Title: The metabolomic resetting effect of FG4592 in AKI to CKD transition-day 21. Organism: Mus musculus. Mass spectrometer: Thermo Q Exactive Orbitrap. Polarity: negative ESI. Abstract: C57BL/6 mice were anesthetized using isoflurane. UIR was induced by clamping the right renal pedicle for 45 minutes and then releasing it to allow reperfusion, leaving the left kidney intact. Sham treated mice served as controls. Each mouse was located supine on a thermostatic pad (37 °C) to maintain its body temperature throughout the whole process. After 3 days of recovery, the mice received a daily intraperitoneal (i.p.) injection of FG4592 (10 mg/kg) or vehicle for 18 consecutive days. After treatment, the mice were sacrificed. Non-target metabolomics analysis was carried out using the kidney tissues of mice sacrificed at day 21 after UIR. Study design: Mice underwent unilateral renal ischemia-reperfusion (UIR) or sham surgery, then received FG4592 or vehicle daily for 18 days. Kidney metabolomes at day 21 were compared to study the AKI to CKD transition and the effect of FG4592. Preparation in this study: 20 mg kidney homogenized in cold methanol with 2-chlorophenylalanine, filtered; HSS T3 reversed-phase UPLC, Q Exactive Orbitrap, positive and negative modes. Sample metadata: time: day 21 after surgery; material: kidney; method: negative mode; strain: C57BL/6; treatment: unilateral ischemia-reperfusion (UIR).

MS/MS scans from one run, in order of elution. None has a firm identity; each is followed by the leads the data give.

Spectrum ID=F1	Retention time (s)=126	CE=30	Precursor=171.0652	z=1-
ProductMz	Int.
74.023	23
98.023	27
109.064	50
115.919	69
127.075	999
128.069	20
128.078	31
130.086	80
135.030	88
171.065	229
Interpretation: C8H11O4-; most likely C8H12O4 as [M-H]-. No structure assigned.
Annotated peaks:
171.065: C8H11O4- precursor
127.075: C7H11O2-
109.064: C7H9O-

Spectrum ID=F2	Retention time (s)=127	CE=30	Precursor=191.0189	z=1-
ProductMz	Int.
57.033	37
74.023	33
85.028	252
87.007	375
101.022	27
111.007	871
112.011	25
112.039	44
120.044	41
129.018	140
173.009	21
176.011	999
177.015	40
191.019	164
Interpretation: Ion formula C6H7O7-; adduct and structure open. Likely class: Carboxylic acids and derivatives.
Annotated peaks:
191.019: C6H7O7- precursor
129.018: C5H5O4-
111.007: C5H3O3-
87.007: C3H3O3-
85.028: C4H5O2-

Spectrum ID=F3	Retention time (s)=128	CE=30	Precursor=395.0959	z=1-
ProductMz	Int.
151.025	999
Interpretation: Ranked ion formulas (unconfirmed): C18H19O10-, score 0.72. The first would be C18H20O10 as [M-H]-. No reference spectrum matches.

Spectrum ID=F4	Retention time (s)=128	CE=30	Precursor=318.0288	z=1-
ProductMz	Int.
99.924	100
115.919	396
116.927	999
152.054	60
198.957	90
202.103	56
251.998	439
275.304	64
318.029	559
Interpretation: Reads as inorganic or metal-containing ion.

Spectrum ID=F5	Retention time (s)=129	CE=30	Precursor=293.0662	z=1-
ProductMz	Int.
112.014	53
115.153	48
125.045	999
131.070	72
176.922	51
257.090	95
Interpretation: Ranked ion formulas (unconfirmed): C15H9N4O3-, score 0.14. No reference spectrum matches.

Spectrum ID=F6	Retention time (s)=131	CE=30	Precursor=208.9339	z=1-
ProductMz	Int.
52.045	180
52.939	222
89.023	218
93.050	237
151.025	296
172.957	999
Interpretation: Precursor loses HCl to 172.957. No confident formula. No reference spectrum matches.

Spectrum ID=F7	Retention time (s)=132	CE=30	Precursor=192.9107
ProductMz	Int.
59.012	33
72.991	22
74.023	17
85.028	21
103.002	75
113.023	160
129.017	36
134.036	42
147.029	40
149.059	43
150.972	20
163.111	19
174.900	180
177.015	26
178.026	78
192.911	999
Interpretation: Precursor loses H2O to 174.900. No confident formula. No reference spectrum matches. The spectrum may be mixed.

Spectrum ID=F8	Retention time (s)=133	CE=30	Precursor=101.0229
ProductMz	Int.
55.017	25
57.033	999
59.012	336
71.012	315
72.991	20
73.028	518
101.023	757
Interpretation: Ion formula C4H5O3-; adduct and structure open. A better scan would help confirm this.
Annotated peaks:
101.023: C4H5O3- precursor
73.028: C3H5O2-
71.012: C3H3O2-
59.012: C2H3O2-
57.033: C3H5O-

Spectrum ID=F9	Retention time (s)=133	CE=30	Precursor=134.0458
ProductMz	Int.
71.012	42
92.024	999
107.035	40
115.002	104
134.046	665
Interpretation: Ion formula C5H4N5-; adduct and structure open. A better scan would help confirm this.
Annotated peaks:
134.046: C5H4N5- precursor
107.035: C4H3N4-
92.024: C4H2N3-

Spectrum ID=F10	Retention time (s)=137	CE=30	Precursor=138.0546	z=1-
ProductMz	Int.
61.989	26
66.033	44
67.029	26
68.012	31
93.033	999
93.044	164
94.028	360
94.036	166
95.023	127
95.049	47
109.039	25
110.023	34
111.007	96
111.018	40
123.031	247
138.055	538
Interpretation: C7H8NO2-; most likely C7H9NO2 as [M-H]-. No structure assigned. The spectrum may be mixed.
Annotated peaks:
138.055: C7H8NO2- precursor
95.049: C6H7O-
94.028: C5H4NO-
93.033: C6H5O-
66.033: C4H4N-
Structure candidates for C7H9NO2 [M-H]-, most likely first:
3,4-Dihydroxybenzylamine, NCc1ccc(O)c(O)c1 0.10
none of these 0.90

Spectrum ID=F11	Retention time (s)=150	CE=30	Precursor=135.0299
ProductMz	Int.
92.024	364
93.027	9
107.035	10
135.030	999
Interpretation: Ion formula C5H3N4O-; adduct and structure open. Likely class: Imidazopyrimidines. A better scan would help confirm this.
Annotated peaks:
135.030: C5H3N4O- precursor
92.024: C4H2N3-

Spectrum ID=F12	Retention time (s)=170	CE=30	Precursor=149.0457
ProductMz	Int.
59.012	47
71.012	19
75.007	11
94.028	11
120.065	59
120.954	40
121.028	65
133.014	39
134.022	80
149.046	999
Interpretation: Tentative composition C5H9O5-. Another ion of the same compound would help confirm this.
Annotated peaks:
149.046: C5H9O5- precursor
133.014: C4H5O5-
75.007: C2H3O3-
71.012: C3H3O2-
59.012: C2H3O2-

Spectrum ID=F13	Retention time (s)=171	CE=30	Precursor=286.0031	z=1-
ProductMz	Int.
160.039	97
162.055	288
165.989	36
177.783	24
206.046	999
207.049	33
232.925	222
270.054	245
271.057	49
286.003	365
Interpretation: C10H8NO7S-; most likely C10H9NO7S as [M-H]-. No structure assigned. A better scan would help confirm this.
Annotated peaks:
286.003: C10H8NO7S- precursor
206.046: C10H8NO4-
162.055: C9H8NO2-
160.039: C9H6NO2-

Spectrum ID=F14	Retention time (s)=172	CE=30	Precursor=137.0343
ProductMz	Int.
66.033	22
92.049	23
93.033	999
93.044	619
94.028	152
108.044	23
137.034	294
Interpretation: Tentative composition C6H5N2O2-. The spectrum may be mixed.

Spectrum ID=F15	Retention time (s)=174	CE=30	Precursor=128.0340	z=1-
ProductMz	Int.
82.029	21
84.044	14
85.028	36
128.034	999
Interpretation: Ion formula C5H6NO3-; adduct and structure open. A better scan would help confirm this.
Annotated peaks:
128.034: C5H6NO3- precursor
85.028: C4H5O2-
84.044: C4H6NO-
82.029: C4H4NO-

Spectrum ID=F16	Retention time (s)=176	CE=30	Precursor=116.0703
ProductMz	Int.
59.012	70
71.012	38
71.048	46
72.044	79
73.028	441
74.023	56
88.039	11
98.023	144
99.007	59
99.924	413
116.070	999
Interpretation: C5H10NO2-; most likely C5H11NO2 as [M-H]-. No structure assigned. Likely class: Carboxylic acids and derivatives.
Annotated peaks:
116.070: C5H10NO2- precursor
74.023: C2H4NO2-
73.028: C3H5O2-
72.044: C3H6NO-
71.048: C4H7O-
71.012: C3H3O2-
59.012: C2H3O2-
Structure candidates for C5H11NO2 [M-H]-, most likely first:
3-amino-2-methylbutanoic acid, CC(N)C(C)C(=O)O 0.09
2-methyl-3-(methylamino)propanoic acid, CNCC(C)C(=O)O 0.03
none of these 0.88

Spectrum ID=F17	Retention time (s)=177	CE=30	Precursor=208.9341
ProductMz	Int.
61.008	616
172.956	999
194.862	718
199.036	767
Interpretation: Tentative composition C5H3Cl2N2OS-.
Annotated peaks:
172.956: C5H2ClN2OS-

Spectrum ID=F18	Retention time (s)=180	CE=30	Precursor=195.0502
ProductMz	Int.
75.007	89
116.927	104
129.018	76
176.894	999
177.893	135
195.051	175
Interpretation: Tentative composition C6H11O7-. The call may need more than this one scan. The spectrum may be mixed.

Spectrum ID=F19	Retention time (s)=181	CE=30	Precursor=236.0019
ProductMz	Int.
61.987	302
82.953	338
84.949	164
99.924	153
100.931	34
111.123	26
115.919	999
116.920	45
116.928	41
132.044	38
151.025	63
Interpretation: Reads as inorganic or metal-containing ion.

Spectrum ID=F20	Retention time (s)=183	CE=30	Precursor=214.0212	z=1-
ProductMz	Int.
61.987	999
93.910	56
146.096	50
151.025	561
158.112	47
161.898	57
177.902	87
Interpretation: Ranked ion formulas (unconfirmed): C5H12NO4S2-, score 0.08. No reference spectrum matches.

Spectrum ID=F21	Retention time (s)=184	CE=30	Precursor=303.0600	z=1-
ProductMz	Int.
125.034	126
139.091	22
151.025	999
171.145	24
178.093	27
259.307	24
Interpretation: Ion formula C10H7N8O4-; adduct and structure open. A better scan would help confirm this.
Annotated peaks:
151.025: C5H3N4O2-

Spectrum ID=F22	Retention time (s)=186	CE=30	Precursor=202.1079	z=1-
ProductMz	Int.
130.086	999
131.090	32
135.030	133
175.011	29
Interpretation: C9H16NO4-; most likely C9H17NO4 as [M-H]-. No structure assigned. Likely class: Carboxylic acids and derivatives.
Annotated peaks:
130.086: C6H12NO2-
Structure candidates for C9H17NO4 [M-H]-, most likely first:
2-(2-carboxyethylamino)-4-methylpentanoic acid, CC(C)CC(NCCC(=O)O)C(=O)O 0.12
2-(2-carboxyethylamino)-3-methylpentanoic acid, CCC(C)C(NCCC(=O)O)C(=O)O 0.03
none of these 0.85
